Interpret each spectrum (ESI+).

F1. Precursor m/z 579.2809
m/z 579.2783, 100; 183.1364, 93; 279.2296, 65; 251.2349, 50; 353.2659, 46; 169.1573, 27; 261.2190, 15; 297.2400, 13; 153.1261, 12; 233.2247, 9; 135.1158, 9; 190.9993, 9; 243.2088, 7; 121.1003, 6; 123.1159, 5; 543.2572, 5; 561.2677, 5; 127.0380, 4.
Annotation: Low-mass fragments fit 169.1573 C11H21O+, 153.1261 C10H17O+, 135.1158 C10H15+, 123.1159 C9H15+, 121.1003 C9H13+. Formula candidates: C28H43N4O7S+ (94% of fragment height). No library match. Elutes at 8.9 min.

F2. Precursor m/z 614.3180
m/z 353.2657, 100 (C21H37O4+); 579.2792, 61 (C27H47O11S+ (loss of H2O + NH3)); 183.1364, 43 (C11H19O2+); 251.2348, 28 (C17H31O+); 279.2295, 14 (C18H31O2+); 169.1573, 10 (C11H21O+); 141.1263, 6 (C9H17O+); 297.2401, 5 (C18H33O3+); 261.2191, 3; 371.2758, 2; 233.2244, 2; 139.1105, 2; 543.2586, 2; 123.1159, 2; 121.1002, 1; 190.9995, 1; 135.1158, 1.
Annotation: Tentative composition C27H52NO12S+. Estimated probability 0.53. Elutes at 9.0 min.

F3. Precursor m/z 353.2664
m/z 353.2654, 100 (C21H37O4+ (precursor)); 279.2295, 67 (C18H31O2+ (loss of C3H6O2)); 153.1261, 67 (C10H17O+); 183.1363, 48 (C11H19O2+); 251.2347, 45 (C17H31O+); 135.1157, 34 (C10H15+); 121.1002, 27 (C9H13+); 261.2191, 25 (C18H29O+ (loss of C3H8O3)); 169.1574, 23 (C11H21O+); 312.3243, 20; 233.2243, 19 (C17H29+); 123.1156, 15 (C9H15+); 149.1310, 15 (C11H17+); 225.1074, 14; 335.2411, 13; 261.1460, 12; 141.1260, 12 (C9H17O+); 135.0791, 11 (C9H11O+).
Annotation: Tentative composition C21H37O4+. Estimated probability 0.84. Elutes at 9.0 min.

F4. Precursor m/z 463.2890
m/z 153.0394, 100 (C5H5N4O2+); 463.2911, 28 (C24H39N4O5+ (precursor)); 431.2624, 14 (C23H35N4O4+ (loss of CH4O)); 183.1364, 9 (C11H19O2+); 279.2296, 8 (C18H31O2+); 141.1263, 6 (C9H17O+); 251.2349, 5 (C17H31O+); 121.1001, 3; 311.2559, 3; 154.0233, 2; 169.1575, 2; 445.3289, 2; 123.1158, 2; 261.2195, 1; 137.0948, 1; 123.0794, 1; 371.2916, 1.
Annotation: Tentative composition C24H39N4O5+. Estimated probability 0.51. Elutes at 9.1 min.

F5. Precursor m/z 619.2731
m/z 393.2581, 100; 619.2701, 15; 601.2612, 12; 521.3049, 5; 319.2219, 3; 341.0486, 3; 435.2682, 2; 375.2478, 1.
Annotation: Losses from the precursor: H2O to 601.2612. Formula candidates: C27H48NaO12S+ (100% of fragment height). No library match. Elutes at 9.1 min.

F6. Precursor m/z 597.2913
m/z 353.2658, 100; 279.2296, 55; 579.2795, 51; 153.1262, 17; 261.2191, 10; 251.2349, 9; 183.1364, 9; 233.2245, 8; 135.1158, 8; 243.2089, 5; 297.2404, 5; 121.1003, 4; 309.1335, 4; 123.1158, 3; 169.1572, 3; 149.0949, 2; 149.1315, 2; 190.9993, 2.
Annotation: Losses from the precursor: H2O to 579.2795. Low-mass fragments fit 153.1262 C10H17O+, 135.1158 C10H15+. Formula candidates: C36H41N2O6+ (98% of fragment height). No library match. Elutes at 9.1 min.

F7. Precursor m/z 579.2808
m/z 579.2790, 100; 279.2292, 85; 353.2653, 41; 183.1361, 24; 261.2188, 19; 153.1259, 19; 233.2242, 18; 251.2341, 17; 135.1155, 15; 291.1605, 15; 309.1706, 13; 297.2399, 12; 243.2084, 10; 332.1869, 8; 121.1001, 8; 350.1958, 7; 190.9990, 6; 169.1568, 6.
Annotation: Low-mass fragments fit 169.1568 C11H21O+, 153.1259 C10H17O+, 135.1155 C10H15+, 121.1001 C9H13+. Formula candidates: C28H43N4O7S+ (100% of fragment height). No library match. Elutes at 9.1 min.

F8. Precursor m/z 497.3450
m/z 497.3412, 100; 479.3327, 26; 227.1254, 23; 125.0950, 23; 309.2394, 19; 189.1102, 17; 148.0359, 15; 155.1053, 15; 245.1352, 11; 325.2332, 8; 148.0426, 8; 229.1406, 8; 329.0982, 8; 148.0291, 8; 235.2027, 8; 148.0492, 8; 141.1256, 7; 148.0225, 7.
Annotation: Losses from the precursor: H2O to 479.3327. Low-mass fragments fit 155.1053 C9H15O2+, 125.0950 C8H13O+. No formula scored well. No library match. Elutes at 9.2 min.

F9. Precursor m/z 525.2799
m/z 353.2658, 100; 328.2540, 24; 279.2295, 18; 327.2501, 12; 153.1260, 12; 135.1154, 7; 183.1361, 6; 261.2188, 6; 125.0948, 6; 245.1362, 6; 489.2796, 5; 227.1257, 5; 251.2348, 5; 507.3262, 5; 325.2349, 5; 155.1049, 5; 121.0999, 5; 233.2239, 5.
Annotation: Low-mass fragments fit 155.1049 C9H15O2+, 153.1260 C10H17O+, 135.1154 C10H15+, 125.0948 C8H13O+. Formula candidates: C24H46O10P+ (88% of fragment height). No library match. Elutes at 9.2 min.

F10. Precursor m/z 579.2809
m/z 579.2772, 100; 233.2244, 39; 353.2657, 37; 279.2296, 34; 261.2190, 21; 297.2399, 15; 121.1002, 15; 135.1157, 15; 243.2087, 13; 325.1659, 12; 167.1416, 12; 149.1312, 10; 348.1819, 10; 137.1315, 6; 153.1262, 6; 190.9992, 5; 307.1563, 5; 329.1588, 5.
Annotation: Low-mass fragments fit 167.1416 C11H19O+, 153.1262 C10H17O+, 149.1312 C11H17+, 137.1315 C10H17+, 135.1157 C10H15+, 121.1002 C9H13+. Formula candidates: C28H43N4O7S+ (100% of fragment height). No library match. Elutes at 9.3 min.

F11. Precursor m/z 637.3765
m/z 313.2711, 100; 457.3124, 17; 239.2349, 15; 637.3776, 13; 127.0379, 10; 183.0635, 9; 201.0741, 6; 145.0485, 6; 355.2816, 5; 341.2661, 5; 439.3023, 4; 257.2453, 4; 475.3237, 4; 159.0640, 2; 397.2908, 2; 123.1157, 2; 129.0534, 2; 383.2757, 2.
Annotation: Losses from the precursor: C6H12O6 to 457.3124. Low-mass fragments fit 145.0485 C6H9O4+, 127.0379 C6H7O3+. Formula candidates: C32H53N4O9+ (100% of fragment height); C31H57O13+ (100% of fragment height). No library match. Elutes at 9.6 min.

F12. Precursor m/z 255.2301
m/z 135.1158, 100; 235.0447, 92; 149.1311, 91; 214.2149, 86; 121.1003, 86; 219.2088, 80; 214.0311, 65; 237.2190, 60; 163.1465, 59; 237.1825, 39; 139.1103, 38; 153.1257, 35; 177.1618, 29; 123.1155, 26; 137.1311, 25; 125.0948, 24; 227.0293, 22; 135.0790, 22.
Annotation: C16H31O2+; most likely C16H30O2 as [M+H]+. No structure assigned. Elutes at 9.8 min.

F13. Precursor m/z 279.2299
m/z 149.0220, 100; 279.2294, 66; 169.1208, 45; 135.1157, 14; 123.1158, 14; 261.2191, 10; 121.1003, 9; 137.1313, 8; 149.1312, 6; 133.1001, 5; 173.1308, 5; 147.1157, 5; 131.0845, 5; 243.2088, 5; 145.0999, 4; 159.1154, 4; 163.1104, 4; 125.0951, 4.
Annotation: Composition C18H31O2+; not identified further. Elutes at 9.9 min.

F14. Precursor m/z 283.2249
m/z 205.1933, 100 (C15H25+ (loss of C2H6O3)); 121.1002, 59 (C9H13+); 135.1157, 57 (C10H15+); 251.1984, 56 (C16H27O2+ (loss of CH4O)); 233.1879, 37 (C16H25O+ (loss of CH6O2)); 155.1053, 30 (C9H15O2+); 125.0951, 29 (C8H13O+); 139.1106, 29 (C9H15O+); 215.1775, 26 (C16H23+ (loss of CH8O3)); 149.1312, 21 (C11H17+); 123.1158, 18 (C9H15+); 223.2037, 17 (C15H27O+ (loss of C2H4O2)); 283.2237, 10 (C17H31O3+ (precursor)); 141.1263, 9 (C9H17O+); 149.0948, 8 (C10H13O+); 133.1002, 7 (C10H13+); 163.1467, 7 (C12H19+); 153.0897, 7 (C9H13O2+).
Annotation: Tentatively the lipid FA 16:2;O methyl ester (C17H30O3, [M+H]+). Estimated probability 0.82. Elutes at 10.2 min.

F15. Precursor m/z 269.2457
m/z 219.2088, 100 (C16H27+ (loss of CH6O2)); 135.1157, 66 (C10H15+); 237.2193, 59 (C16H29O+ (loss of CH4O)); 149.1312, 51; 121.1002, 45 (C9H13+); 163.1467, 31; 123.1158, 17 (C9H15+); 139.1106, 14 (C9H15O+); 125.0950, 14 (C8H13O+); 137.1313, 14 (C10H17+); 153.1261, 11 (C10H17O+); 177.1623, 11; 269.2450, 9 (C17H33O2+ (precursor)); 167.1416, 8 (C11H19O+); 228.2302, 7; 181.1571, 6 (C12H21O+ (loss of C5H12O)); 155.1053, 5 (C9H15O2+); 129.0899, 5 (C7H13O2+).
Annotation: Tentatively the lipid FA 16:1 methyl ester (C17H32O2, [M+H]+). Estimated probability 0.57. Elutes at 10.2 min.

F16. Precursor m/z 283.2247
m/z 242.2457, 100; 251.1984, 63 (C16H27O2+ (loss of CH4O)); 155.1053, 41 (C9H15O2+); 205.1933, 32 (C15H25+ (loss of C2H6O3)); 135.1157, 31 (C10H15+); 121.1002, 30 (C9H13+); 125.0951, 27 (C8H13O+); 283.2227, 25 (C17H31O3+ (precursor)); 233.1880, 24 (C16H25O+ (loss of CH6O2)); 223.2037, 21 (C15H27O+ (loss of C2H4O2)); 141.0898, 19 (C8H13O2+); 215.1775, 18 (C16H23+ (loss of CH8O3)); 123.1158, 14 (C9H15+); 149.1312, 13 (C11H17+); 153.1261, 11 (C10H17O+); 147.1156, 11 (C11H15+); 141.1262, 10 (C9H17O+); 163.1103, 9.
Annotation: Composition C17H31O3+; not identified further. Estimated probability 1.00. Elutes at 10.3 min.

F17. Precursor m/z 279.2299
m/z 149.0219, 100; 279.2290, 46 (C18H31O2+ (precursor)); 121.1001, 33 (C9H13+); 135.1156, 27 (C10H15+); 149.0947, 18 (C10H13O+); 163.1101, 15 (C11H15O+); 261.2187, 14 (C18H29O+ (loss of H2O)); 123.1157, 14 (C9H15+); 243.2082, 13 (C18H27+ (loss of 2 H2O)); 131.0843, 13 (C10H11+); 181.1206, 12 (C11H17O2+ (loss of C7H14)); 149.1312, 11 (C11H17+); 219.0549, 11; 145.0999, 11 (C11H13+); 219.2085, 10 (C16H27+ (loss of C2H4O2)); 135.0793, 9 (C9H11O+); 159.1154, 9; 153.1259, 8 (C10H17O+).
Annotation: Composition C18H31O2+; not identified further. Estimated probability 1.00. Elutes at 10.3 min.

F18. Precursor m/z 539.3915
m/z 539.3903, 100 (C31H55O7+ (precursor)); 313.2710, 45 (C19H37O3+); 521.3803, 33 (C31H53O6+ (loss of H2O)); 283.1514, 28 (C15H23O5+); 163.1103, 28 (C11H15O+); 227.1257, 25 (C12H19O4+); 181.1207, 19 (C11H17O2+); 191.1049, 14 (C12H15O2+); 135.1156, 12 (C10H15+); 209.1155, 10 (C12H17O3+); 239.2340, 10 (C16H31O+); 145.0999, 9 (C11H13+); 133.0845, 8; 153.1256, 7 (C10H17O+); 121.0999, 6 (C9H13+); 265.1405, 6 (C15H21O4+); 173.0942, 6 (C12H13O+); 123.1155, 4 (C9H15+).
Annotation: Tentative composition C31H55O7+. Estimated probability 0.53. Elutes at 10.4 min.

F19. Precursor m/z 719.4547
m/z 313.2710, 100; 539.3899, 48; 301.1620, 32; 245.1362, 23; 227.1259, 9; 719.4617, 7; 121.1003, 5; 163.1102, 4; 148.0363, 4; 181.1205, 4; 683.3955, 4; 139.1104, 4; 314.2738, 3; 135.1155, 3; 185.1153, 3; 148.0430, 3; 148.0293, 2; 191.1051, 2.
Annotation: Formula candidates: C38H63N4O9+ (91% of fragment height). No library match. Elutes at 10.5 min.

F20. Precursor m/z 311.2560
m/z 279.2293, 100 (C18H31O2+ (loss of CH4O)); 169.1207, 80 (C10H17O2+); 135.1156, 20 (C10H15+); 261.2189, 15 (C18H29O+ (loss of CH6O2)); 251.2346, 13 (C17H31O+ (loss of C2H4O2)); 123.1157, 10 (C9H15+); 153.1260, 10 (C10H17O+); 155.1416, 8 (C10H19O+); 121.1002, 8 (C9H13+); 149.1311, 8 (C11H17+); 243.2086, 7 (C18H27+ (loss of CH8O3)); 209.1517, 6 (C13H21O2+); 173.1308, 6; 233.2244, 6 (C17H29+ (loss of C2H6O3)); 147.1155, 5 (C11H15+); 163.1466, 5 (C12H19+); 183.1363, 5 (C11H19O2+); 133.1000, 5 (C10H13+).
Annotation: Probably FA 18:2;O methyl ester, C19H34O3, as [M+H]+. Estimated probability 0.86. Elutes at 10.7 min.

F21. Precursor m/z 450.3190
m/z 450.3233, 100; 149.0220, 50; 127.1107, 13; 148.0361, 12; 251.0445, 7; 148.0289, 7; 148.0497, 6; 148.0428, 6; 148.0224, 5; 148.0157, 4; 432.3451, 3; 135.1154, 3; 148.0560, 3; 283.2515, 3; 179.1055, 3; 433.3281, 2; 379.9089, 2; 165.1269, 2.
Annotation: Low-mass fragments fit 135.1154 C10H15+, 127.1107 C8H15O+. Formula candidates: C26H44NO5+ (35% of fragment height). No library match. Elutes at 10.8 min.

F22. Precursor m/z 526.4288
m/z 327.1986, 100 (C14H31O8+); 133.0848, 76; 509.4011, 48 (C27H57O8+ (loss of NH3)); 177.1106, 27; 526.4272, 23 (C27H60NO8+ (precursor)); 283.1728, 9 (C12H27O7+); 221.1365, 7; 315.2869, 6; 239.1469, 6 (C10H23O6+); 271.2602, 4 (C17H35O2+); 130.0851, 3; 316.1855, 3; 508.4659, 2; 195.1208, 2; 279.2309, 2; 135.0792, 2; 227.2354, 2; 309.1879, 1.
Annotation: C27H60NO8+; most likely C27H56O8 as [M+NH4]+. No structure assigned. Likely class: Organooxygen compounds. Estimated probability 0.89. Elutes at 10.8 min.

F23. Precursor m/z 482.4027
m/z 283.1727, 100 (C12H27O7+); 465.3749, 65 (C25H53O7+ (loss of NH3)); 133.0848, 64; 177.1106, 27; 342.1131, 14; 341.1096, 11; 271.2608, 10; 482.4009, 8 (C25H56NO7+ (precursor)); 195.1212, 6 (C8H19O5+); 239.1469, 5 (C10H23O6+); 315.2868, 5; 130.0852, 4; 221.1364, 4; 185.1134, 4; 227.2351, 2; 151.0951, 2; 186.1166, 2; 377.3227, 2.
Annotation: C25H56NO7+; most likely C25H52O7 as [M+NH4]+. No structure assigned. Likely class: Organooxygen compounds. Estimated probability 0.84. Elutes at 10.8 min.
Candidates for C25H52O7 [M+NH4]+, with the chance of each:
CCCCCCCCCCCCCOCCOCCOCCOCCOCCOCCO: 0.33
CC(C)CCCCCCCCCCOCCOCCOCCOCCOCCOCCO: 0.15
not listed: 0.52

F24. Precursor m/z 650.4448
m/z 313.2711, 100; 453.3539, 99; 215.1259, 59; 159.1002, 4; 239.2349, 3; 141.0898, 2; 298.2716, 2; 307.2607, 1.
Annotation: Formula candidates: C33H64NO11+ (100% of fragment height). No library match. Elutes at 10.9 min.

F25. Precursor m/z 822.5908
m/z 313.2711, 100 (C19H37O3+); 467.3695, 58 (C28H51O5+); 229.1414, 31 (C12H21O4+); 507.4003, 18; 314.2744, 16; 589.4784, 14; 607.4881, 13; 277.2144, 6 (C18H29O2+); 351.2501, 6 (C21H35O4+); 468.3717, 5; 469.3746, 5; 625.4985, 4 (C37H69O7+); 369.2592, 4; 315.2773, 4; 155.1051, 4; 269.1717, 3; 293.2084, 3; 173.1155, 3.
Annotation: C43H84NO13+; most likely C43H80O13 as [M+NH4]+. No structure assigned. Estimated probability 0.73. Elutes at 11.1 min.

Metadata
Listed for the study as a whole: Synechococcus, environmental samples
Acquired on: Orbitrap Fusion
Preparation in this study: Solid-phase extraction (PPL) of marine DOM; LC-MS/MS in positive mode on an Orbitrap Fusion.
Method: positive mode MS2, Orbitrap Fusion
Material: algal extract
Project: DOM Interlab-LCMS 2021 - lab20
